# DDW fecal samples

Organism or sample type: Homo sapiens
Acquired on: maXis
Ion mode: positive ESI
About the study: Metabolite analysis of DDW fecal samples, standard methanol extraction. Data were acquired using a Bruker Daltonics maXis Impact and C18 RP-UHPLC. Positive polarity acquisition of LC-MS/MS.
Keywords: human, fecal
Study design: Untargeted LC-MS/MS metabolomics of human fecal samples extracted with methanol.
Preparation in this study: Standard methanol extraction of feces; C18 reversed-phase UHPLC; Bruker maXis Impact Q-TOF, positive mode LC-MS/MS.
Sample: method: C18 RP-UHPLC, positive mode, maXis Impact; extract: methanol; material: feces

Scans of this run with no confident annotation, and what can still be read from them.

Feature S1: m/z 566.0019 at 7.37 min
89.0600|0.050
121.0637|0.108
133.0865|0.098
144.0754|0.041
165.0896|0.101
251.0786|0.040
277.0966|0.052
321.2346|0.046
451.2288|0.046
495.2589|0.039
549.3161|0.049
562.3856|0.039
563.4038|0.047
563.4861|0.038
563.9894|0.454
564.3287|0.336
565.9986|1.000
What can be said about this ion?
By mass alone: 133.0865 C6H13O3+, 89.0600 C4H9O2+. Possible markers: 133.0865 (polyethylene glycol unit).

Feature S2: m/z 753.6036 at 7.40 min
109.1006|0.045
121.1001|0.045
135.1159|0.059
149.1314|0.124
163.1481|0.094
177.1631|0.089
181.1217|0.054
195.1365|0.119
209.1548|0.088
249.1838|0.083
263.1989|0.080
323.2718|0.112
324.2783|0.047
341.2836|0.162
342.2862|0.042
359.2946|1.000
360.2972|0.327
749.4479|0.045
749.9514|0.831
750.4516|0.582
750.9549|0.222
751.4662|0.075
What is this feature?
Ion formula C48H81O6+; adduct and structure open. Some main peaks are unassigned, so the spectrum may be mixed.

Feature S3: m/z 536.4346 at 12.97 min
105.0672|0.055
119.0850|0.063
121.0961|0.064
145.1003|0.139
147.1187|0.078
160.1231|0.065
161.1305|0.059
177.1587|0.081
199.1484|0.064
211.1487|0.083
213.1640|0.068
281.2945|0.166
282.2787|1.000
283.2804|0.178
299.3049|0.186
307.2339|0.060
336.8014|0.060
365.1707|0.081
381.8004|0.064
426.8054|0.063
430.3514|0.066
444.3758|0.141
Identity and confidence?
By mass alone: 145.1003 C11H13+, 119.0850 C9H11+.
